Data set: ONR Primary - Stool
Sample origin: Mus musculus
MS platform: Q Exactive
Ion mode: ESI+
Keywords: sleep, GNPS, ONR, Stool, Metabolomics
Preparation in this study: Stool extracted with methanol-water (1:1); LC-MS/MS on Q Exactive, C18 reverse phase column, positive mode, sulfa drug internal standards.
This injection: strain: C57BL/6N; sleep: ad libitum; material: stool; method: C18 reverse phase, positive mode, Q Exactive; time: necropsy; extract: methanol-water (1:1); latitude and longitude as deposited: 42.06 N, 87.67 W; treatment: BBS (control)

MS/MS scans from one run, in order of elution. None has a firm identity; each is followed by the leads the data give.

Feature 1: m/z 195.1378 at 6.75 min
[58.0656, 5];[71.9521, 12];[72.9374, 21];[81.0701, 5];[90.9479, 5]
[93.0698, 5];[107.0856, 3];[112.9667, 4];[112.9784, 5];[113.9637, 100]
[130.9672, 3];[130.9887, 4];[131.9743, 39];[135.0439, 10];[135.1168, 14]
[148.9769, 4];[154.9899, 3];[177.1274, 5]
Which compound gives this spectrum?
Peaks explained: 177.1274 C12H17O+, 135.1168 C10H15+, 93.0698 C7H9+, 81.0701 C6H9+. Likely formula C12H18O2 ([M+H]+, ion C12H19O2+). Some main peaks are unassigned, so the spectrum may be mixed.

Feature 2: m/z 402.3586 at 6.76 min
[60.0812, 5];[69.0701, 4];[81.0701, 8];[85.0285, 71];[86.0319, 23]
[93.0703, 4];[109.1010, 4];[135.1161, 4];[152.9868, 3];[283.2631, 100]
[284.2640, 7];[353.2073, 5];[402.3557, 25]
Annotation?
Fragment formulas: 283.2631 C18H35O2+, 85.0285 C4H5O2+. Tentative composition C23H48NO4+. (p = 0.63)

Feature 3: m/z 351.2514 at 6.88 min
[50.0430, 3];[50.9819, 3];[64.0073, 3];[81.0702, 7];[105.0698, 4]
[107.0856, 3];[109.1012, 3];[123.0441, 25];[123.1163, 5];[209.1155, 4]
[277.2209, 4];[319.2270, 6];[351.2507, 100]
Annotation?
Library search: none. Formula candidates: C21H35O4+ (score 0.16, explains 67%). Low-mass fragments fit 123.1163 C9H15+, 123.0441 C7H7O2+, 81.0702 C6H9+.

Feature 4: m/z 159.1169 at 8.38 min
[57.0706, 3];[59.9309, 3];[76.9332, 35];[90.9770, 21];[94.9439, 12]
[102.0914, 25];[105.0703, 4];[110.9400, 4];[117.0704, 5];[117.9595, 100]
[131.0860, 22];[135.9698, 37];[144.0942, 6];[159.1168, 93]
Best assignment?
Tentative composition C12H15+. Possibly formed in the source. Some main peaks are unassigned, so the spectrum may be mixed.

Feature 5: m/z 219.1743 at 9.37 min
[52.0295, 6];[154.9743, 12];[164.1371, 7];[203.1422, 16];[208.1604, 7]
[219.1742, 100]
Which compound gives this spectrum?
Tentative composition C15H23O+.
